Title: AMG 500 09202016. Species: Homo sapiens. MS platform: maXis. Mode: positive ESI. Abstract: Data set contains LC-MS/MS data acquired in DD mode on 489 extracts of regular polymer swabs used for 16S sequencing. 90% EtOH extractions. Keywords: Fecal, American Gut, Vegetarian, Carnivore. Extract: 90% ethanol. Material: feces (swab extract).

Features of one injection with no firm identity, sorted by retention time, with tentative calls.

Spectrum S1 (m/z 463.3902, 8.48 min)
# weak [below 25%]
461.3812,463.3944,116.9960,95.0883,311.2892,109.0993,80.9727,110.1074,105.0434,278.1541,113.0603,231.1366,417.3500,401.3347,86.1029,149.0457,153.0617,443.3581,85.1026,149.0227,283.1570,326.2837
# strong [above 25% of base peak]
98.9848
Ion formula probably C26H56O4P+. A better scan would help confirm this.

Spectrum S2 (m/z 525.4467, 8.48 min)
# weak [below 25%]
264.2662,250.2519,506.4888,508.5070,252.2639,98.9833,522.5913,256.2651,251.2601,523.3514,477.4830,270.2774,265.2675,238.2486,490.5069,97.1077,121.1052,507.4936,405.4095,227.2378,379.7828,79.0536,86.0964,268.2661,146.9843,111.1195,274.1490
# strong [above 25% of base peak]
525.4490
By mass alone: 86.0964 C5H12N+.

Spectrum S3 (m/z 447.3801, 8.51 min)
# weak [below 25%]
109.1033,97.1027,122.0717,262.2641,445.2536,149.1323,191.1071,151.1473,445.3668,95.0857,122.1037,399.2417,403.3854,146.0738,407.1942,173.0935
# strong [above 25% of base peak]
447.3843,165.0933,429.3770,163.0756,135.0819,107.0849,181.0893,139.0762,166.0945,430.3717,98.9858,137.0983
Ion formula probably C29H51O3+. A better scan would help confirm this.

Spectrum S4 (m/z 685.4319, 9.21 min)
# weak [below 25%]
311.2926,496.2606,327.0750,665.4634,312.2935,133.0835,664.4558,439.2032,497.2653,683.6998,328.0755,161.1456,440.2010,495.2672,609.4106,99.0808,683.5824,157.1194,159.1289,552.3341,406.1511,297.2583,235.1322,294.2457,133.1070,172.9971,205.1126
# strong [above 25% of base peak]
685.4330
Ion formula probably C42H63NaO4P+. Another ion of the same compound would help confirm this.

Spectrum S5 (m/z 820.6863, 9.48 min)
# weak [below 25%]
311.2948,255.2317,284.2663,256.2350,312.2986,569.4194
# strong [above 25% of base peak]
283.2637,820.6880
Ion formula probably C46H94NO10+.
Structure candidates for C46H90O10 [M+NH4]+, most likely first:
- CCCCCCCCCCCCCCCC(=O)OCCOCCOCCOCCOCCOCCOCCOC(=O)CCCCCCCCCCCCCCC (0.33)
- not listed (0.67)

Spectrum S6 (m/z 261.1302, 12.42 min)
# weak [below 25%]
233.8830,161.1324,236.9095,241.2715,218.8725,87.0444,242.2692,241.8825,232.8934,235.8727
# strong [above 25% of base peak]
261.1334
By mass alone: 161.1324 C12H17+.
